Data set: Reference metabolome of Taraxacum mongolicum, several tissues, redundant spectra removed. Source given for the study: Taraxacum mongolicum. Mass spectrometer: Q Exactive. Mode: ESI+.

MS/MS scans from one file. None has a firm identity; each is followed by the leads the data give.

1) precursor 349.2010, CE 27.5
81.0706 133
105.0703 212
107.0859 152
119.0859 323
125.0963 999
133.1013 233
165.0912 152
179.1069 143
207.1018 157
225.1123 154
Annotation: Likely formula C20H28O5 ([M+H]+, ion C20H29O5+). Confidence 0.78.
Peaks:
- 81.0706: C6H9+
- 105.0703: C8H9+
- 107.0859: C8H11+
- 119.0859: C9H11+
- 125.0963: C8H13O+
- 133.1013: C10H13+
- 165.0912: C10H13O2+
- 179.1069: C11H15O2+
- 207.1018: C12H15O3+
- 225.1123: C12H17O4+

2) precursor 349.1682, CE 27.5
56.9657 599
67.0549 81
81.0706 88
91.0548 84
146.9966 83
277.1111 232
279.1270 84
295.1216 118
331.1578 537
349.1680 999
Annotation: Precursor loses H2O to 331.1578. Low-mass fragments fit 91.0548 C7H7+.

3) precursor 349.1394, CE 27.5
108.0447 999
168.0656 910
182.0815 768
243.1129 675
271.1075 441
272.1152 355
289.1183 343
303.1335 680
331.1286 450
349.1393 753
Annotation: Likely formula C17H20N2O6 ([M+H]+, ion C17H21N2O6+). Confidence 0.79.
Peaks:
- 108.0447: C6H6NO+
- 168.0656: C8H10NO3+
- 182.0815: C9H12NO3+
- 243.1129: C14H15N2O2+
- 271.1075: C15H15N2O3+
- 272.1152: C15H16N2O3+•
- 289.1183: C15H17N2O4+
- 349.1393: C17H21N2O6+ (precursor)

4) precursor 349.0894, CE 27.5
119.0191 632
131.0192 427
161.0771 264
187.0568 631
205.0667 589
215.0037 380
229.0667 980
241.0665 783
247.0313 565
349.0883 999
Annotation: Unknown.

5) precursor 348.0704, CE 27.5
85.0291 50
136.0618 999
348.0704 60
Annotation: Likely adenosine 5'-monophosphate, Nc1ncnc2c1ncn2C1OC(COP(=O)(O)O)C(O)C1O (C10H14N5O7P, [M+H]+). Likely class: Purine nucleotides. Confidence 0.78.
Ranked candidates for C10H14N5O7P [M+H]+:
- 0.78 adenosine 5'-monophosphate, Nc1ncnc2c1ncn2C1OC(COP(=O)(O)O)C(O)C1O
- 0.05 2'-Adenylic acid, Nc1ncnc2c1ncn2C1OC(CO)C(O)C1OP(=O)(O)O
- 0.04 3'-AMP, Nc1ncnc2c1ncn2C1OC(CO)C(OP(=O)(O)O)C1O
- 0.03 7-(5-O-phosphono-ribofuranosyl)-7H-purin-2-amine, N=c1nc2ncn(C3OC(COP(=O)(O)O)C(O)C3O)c2c[nH]1
- 0.10 something else
Peaks:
- 85.0291: C4H5O2+
- 136.0618: C5H6N5+ protonated adenine
- 348.0704: C10H15N5O7P+ (precursor)

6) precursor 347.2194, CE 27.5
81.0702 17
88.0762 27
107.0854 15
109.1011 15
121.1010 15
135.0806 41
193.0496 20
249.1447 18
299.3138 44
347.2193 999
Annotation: Ion formula probably C19H32NaO4+. This spectrum alone may not be enough to confirm it. Confidence 0.55.
Peaks:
- 81.0702: C6H9+
- 107.0854: C8H11+
- 109.1011: C8H13+
- 121.1010: C9H13+
- 135.0806: C9H11O+
- 347.2193: C19H32NaO4+ (precursor)

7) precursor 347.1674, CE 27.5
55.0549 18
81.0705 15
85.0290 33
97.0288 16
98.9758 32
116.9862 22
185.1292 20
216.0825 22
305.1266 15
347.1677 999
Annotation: Low-mass fragments fit 97.0288 C5H5O2+, 85.0290 C4H5O2+, 81.0705 C6H9+.

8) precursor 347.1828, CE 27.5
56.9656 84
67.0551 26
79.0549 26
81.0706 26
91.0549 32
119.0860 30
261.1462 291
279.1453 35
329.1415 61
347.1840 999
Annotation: Ion formula probably C18H28NaO5+. Confidence 0.62.
Peaks:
- 67.0551: C5H7+
- 79.0549: C6H7+
- 81.0706: C6H9+
- 91.0549: C7H7+
- 119.0860: C9H11+
- 261.1462: C14H22NaO3+
- 347.1840: C18H28NaO5+ (precursor)

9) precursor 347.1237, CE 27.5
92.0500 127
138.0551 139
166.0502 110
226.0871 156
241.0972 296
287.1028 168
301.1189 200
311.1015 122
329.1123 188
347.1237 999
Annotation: Likely formula C17H18N2O6 ([M+H]+, ion C17H19N2O6+). Confidence 0.82.
Peaks:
- 92.0500: C6H6N+
- 138.0551: C7H8NO2+
- 166.0502: C8H8NO3+
- 226.0871: C14H12NO2+
- 241.0972: C14H13N2O2+
- 287.1028: C15H15N2O4+
- 301.1189: C16H17N2O4+
- 347.1237: C17H19N2O6+ (precursor)

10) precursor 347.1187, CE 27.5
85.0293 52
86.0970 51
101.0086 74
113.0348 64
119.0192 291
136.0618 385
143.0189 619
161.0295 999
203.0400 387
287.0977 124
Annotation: Precursor loses C2H4O2 to 287.0977. Low-mass fragments fit 136.0618 C5H6N5+, 113.0348 C4H5N2O2+, 86.0970 C5H12N+. Often a marker: 136.0618 (protonated adenine); isomers are possible.

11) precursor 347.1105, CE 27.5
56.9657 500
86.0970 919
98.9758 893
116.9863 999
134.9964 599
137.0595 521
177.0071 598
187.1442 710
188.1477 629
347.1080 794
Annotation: Low-mass fragments fit 86.0970 C5H12N+. Often a marker: 86.0970 (leucine or isoleucine immonium); isomers are possible.

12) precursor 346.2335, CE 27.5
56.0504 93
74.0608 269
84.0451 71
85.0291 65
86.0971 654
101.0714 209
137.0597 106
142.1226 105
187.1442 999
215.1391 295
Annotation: Tentatively Thr-Leu-Ile, CCC(C)C(NC(=O)C(CC(C)C)NC(=O)C(N)C(C)O)C(=O)O or a related isomer (C16H31N3O5, [M+H]+). Confidence 0.52.
Ranked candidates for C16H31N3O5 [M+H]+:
- 0.13 Thr-Ile-Ile, CCC(C)C(NC(=O)C(NC(=O)C(N)C(C)O)C(C)CC)C(=O)O
- 0.07 Thr-Ile-Leu, CCC(C)C(NC(=O)C(N)C(C)O)C(=O)NC(CC(C)C)C(=O)O
- 0.05 Thr-Leu-Ile, CCC(C)C(NC(=O)C(CC(C)C)NC(=O)C(N)C(C)O)C(=O)O
- 0.75 something else
Peaks:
- 56.0504: C3H6N+
- 74.0608: C3H8NO+
- 84.0451: C4H6NO+
- 85.0291: C4H5O2+
- 86.0971: C5H12N+
- 101.0714: C4H9N2O+
- 137.0597: C8H9O2+
- 142.1226: C8H16NO+
- 187.1442: C9H19N2O2+
- 215.1391: C10H19N2O3+

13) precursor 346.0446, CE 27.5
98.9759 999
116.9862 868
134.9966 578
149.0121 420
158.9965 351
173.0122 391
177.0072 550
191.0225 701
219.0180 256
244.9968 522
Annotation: Likely metal adduct ion. Confidence 0.80.

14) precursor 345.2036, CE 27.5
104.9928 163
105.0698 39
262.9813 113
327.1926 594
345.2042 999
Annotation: Ion formula probably C19H30NaO4+.

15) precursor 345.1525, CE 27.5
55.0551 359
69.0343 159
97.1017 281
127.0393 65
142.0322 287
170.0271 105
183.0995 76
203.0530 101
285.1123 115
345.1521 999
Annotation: Precursor loses C6H10O5 to 183.0995. Low-mass fragments fit 127.0393 C6H7O3+, 97.1017 C7H13+.

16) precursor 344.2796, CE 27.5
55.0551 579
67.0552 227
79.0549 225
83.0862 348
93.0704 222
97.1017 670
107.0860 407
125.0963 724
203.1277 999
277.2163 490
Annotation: Likely formula C19H34O4 ([M+NH4]+, ion C19H38NO4+). Likely class: Fatty Acyls. Confidence 0.88.
Peaks:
- 55.0551: C4H7+
- 67.0552: C5H7+
- 79.0549: C6H7+
- 83.0862: C6H11+
- 93.0704: C7H9+
- 97.1017: C7H13+
- 107.0860: C8H11+
- 125.0963: C8H13O+
- 203.1277: C10H19O4+
- 277.2163: C18H29O2+

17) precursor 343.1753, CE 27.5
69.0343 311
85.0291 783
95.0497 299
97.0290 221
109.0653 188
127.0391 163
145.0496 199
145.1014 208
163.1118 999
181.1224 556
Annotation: Likely formula C17H26O7 ([M+H]+, ion C17H27O7+). Confidence 0.75.
Ranked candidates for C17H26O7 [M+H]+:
- 0.13 Jasmolone glucoside, CCC=CCC1=C(C)C(OC2OC(CO)C(O)C(O)C2O)CC1=O
- 0.87 something else
Peaks:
- 69.0343: C4H5O+
- 85.0291: C4H5O2+
- 95.0497: C6H7O+
- 97.0290: C5H5O2+
- 109.0653: C7H9O+
- 127.0391: C6H7O3+
- 145.0496: C6H9O4+
- 145.1014: C11H13+
- 163.1118: C11H15O+
- 181.1224: C11H17O2+

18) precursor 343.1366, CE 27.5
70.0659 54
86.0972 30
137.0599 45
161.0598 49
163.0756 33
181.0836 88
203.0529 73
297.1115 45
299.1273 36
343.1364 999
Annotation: Precursor loses C6H10O5 to 181.0836.

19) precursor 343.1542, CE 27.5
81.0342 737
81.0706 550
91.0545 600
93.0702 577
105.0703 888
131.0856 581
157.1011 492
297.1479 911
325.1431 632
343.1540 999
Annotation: Composition C20H23O5+; not identified further. Confidence 1.00.
Peaks:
- 81.0342: C5H5O+
- 81.0706: C6H9+
- 91.0545: C7H7+
- 93.0702: C7H9+
- 105.0703: C8H9+
- 131.0856: C10H11+
- 157.1011: C12H13+
- 343.1540: C20H23O5+ (precursor)

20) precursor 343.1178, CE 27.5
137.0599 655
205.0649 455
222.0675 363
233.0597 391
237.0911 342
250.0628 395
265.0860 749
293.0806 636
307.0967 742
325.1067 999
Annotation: Composition C19H19O6+; not identified further. Confidence 1.00.
Peaks:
- 137.0599: C8H9O2+
- 205.0649: C15H9O+
- 222.0675: C15H10O2+•
- 233.0597: C16H9O2+
- 237.0911: C16H13O2+
- 250.0628: C16H10O3+•
- 265.0860: C17H13O3+
- 293.0806: C18H13O4+
- 307.0967: C19H15O4+

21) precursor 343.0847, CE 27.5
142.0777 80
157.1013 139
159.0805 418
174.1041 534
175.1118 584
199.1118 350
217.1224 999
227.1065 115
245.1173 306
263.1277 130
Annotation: Likely formula C15H18O7S ([M+H]+, ion C15H19O7S+). Confidence 0.88.
Ranked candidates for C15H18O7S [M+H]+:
- 0.09 CC1=CC(=O)C2=C(C)CCC3C(OC(=O)C3(C)OS(=O)(=O)O)C12 (in silico)
- 0.03 CC1=CC(=O)C2=C(C)CC3OC(=O)C(C)(OS(=O)(=O)O)C3CC12 (in silico)
- 0.88 something else
Peaks:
- 157.1013: C12H13+
- 159.0805: C11H11O+
- 174.1041: C12H14O+•
- 175.1118: C12H15O+
- 199.1118: C14H15O+
- 217.1224: C14H17O2+
- 245.1173: C15H17O3+
- 263.1277: C15H19O4+

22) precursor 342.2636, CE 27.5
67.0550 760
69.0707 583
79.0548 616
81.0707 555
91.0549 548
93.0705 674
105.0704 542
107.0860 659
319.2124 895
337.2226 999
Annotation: Likely formula C19H32O4 ([M+NH4]+, ion C19H36NO4+). Confidence 0.94.
Peaks:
- 67.0550: C5H7+
- 69.0707: C5H9+
- 79.0548: C6H7+
- 81.0707: C6H9+
- 91.0549: C7H7+
- 93.0705: C7H9+
- 105.0704: C8H9+
- 107.0860: C8H11+

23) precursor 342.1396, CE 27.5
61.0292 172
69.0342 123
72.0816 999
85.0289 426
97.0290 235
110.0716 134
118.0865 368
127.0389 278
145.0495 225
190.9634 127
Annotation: Likely formula C12H23NO10 ([M+H]+, ion C12H24NO10+). Confidence 0.82.
Peaks:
- 61.0292: C2H5O2+
- 69.0342: C4H5O+
- 72.0816: C4H10N+
- 85.0289: C4H5O2+
- 97.0290: C5H5O2+
- 118.0865: C5H12NO2+
- 127.0389: C6H7O3+
- 145.0495: C6H9O4+

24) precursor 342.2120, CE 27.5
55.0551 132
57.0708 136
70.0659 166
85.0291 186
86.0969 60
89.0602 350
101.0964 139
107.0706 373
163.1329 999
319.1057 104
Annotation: [M+NH4]+ of C14H28O8; probably CCCCOCCOCCOC1OC(CO)C(O)C(O)C1O or a near isomer. Likely class: Organooxygen compounds. Confidence 0.71.
Ranked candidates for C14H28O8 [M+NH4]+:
- 0.71 CCCCOCCOCCOC1OC(CO)C(O)C(O)C1O
- 0.29 something else
Peaks:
- 55.0551: C4H7+
- 57.0708: C4H9+
- 85.0291: C4H5O2+
- 89.0602: C4H9O2+
- 101.0964: C6H13O+
- 107.0706: C4H11O3+
- 163.1329: C8H19O3+

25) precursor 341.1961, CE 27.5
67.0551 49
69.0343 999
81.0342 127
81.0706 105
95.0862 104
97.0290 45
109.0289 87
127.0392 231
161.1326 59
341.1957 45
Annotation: Ion formula probably C18H29O6+. This spectrum alone may not be enough to confirm it. Confidence 0.62.
Ranked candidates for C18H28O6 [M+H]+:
- 0.11 CC(C)(C)c1cc(CCC(=O)OCC(CO)(CO)CO)ccc1O (in silico)
- 0.89 something else
Peaks:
- 67.0551: C5H7+
- 69.0343: C4H5O+
- 81.0342: C5H5O+
- 81.0706: C6H9+
- 95.0862: C7H11+
- 97.0290: C5H5O2+
- 109.0289: C6H5O2+
- 127.0392: C6H7O3+
- 161.1326: C12H17+
- 341.1957: C18H29O6+ (precursor)

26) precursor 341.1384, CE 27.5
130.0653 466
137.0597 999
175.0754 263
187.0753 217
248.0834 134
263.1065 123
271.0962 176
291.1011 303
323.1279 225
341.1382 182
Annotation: [M+H-H2O]+ of C20H22O6; best candidate, uncertain: pinoresinol, COc1cc(C2OCC3C(c4ccc(O)c(OC)c4)OCC23)ccc1O. Confidence 0.56.
Ranked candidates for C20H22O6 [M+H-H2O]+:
- 0.56 pinoresinol, COc1cc(C2OCC3C(c4ccc(O)c(OC)c4)OCC23)ccc1O
- 0.07 COc1ccc(C2OCC3C(c4ccc(OC)c(O)c4)OCC23)cc1O
- 0.04 COc1cc(C2c3cc(O)c(OC)cc3CC3C(O)OCC23)ccc1O
- 0.33 something else
Peaks:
- 137.0597: C8H9O2+
- 175.0754: C11H11O2+
- 187.0753: C12H11O2+
- 248.0834: C17H12O2+•
- 263.1065: C18H15O2+
- 271.0962: C16H15O4+
- 323.1279: C20H19O4+
- 341.1382: C20H21O5+ (precursor)

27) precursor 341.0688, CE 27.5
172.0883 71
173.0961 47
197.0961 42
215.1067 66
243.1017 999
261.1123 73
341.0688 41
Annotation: Likely formula C15H16O7S ([M+H]+, ion C15H17O7S+). Confidence 0.78.
Ranked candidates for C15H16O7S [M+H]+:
- 0.27 C=C1C(=O)OC2C3C(C)=CC(=O)C3=C(C)CC(OS(=O)(=O)O)C12
- 0.03 C=C1C(=O)OC2CC(C)=C3C(=O)C=C(C)C3C(OS(=O)(=O)O)C12 (in silico)
- 0.70 something else
Peaks:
- 173.0961: C12H13O+
- 197.0961: C14H13O+
- 215.1067: C14H15O2+
- 243.1017: C15H15O3+
- 261.1123: C15H17O4+
- 341.0688: C15H17O7S+ (precursor)

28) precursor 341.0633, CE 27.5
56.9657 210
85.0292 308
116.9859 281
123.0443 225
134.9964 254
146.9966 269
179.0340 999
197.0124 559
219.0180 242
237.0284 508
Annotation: Low-mass fragments fit 123.0443 C7H7O2+.

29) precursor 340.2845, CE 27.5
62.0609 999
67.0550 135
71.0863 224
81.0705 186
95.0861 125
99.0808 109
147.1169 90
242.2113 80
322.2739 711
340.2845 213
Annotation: Likely formula C20H37NO3 ([M+H]+, ion C20H38NO3+). Confidence 0.92.
Peaks:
- 62.0609: C2H8NO+
- 67.0550: C5H7+
- 71.0863: C5H11+
- 81.0705: C6H9+
- 95.0861: C7H11+
- 99.0808: C6H11O+
- 147.1169: C11H15+
- 242.2113: C14H28NO2+
- 322.2739: C20H36NO2+
- 340.2845: C20H38NO3+ (precursor)

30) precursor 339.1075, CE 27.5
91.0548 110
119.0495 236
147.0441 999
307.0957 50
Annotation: Tentatively 4-P-Coumaroylquinic acid, O=C(C=Cc1ccc(O)cc1)OC1C(O)CC(O)(C(=O)O)CC1O or a related isomer (C16H18O8, [M+H]+). Confidence 0.56.
Ranked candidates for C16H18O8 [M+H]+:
- 0.30 O=C(C=Cc1ccc(O)cc1)OC1CC(O)(C(=O)O)CC(O)C1O
- 0.12 4-P-Coumaroylquinic acid, O=C(C=Cc1ccc(O)cc1)OC1C(O)CC(O)(C(=O)O)CC1O
- 0.58 something else
Peaks:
- 91.0548: C7H7+
- 119.0495: C8H7O+
- 147.0441: C9H7O2+

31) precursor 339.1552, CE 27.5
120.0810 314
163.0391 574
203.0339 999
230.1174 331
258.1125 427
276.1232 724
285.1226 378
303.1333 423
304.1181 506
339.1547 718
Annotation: Ion formula probably C16H23N2O6+. Confidence 0.79.
Peaks:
- 120.0810: C8H10N+
- 163.0391: C9H7O3+
- 230.1174: C14H16NO2+
- 258.1125: C15H16NO3+
- 276.1232: C15H18NO4+
- 304.1181: C16H18NO5+
- 339.1547: C16H23N2O6+ (precursor)

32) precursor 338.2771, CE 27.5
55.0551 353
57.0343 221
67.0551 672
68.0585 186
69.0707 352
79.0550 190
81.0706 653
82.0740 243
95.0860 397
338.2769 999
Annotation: Low-mass fragments fit 95.0860 C7H11+.

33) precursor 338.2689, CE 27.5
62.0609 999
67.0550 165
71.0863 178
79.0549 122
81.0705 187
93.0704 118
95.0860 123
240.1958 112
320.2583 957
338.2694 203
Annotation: Likely the lipid NAE 18:3;O (C20H35NO3, [M+H]+). Confidence 0.82.
Peaks:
- 62.0609: C2H8NO+
- 67.0550: C5H7+
- 71.0863: C5H11+
- 79.0549: C6H7+
- 81.0705: C6H9+
- 93.0704: C7H9+
- 95.0860: C7H11+
- 240.1958: C14H26NO2+
- 320.2583: C20H34NO2+
- 338.2694: C20H36NO3+ (precursor)

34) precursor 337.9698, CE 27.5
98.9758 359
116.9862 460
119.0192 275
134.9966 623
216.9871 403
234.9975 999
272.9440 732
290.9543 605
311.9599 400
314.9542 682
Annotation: Likely inorganic or metal-containing ion. Confidence 0.80.
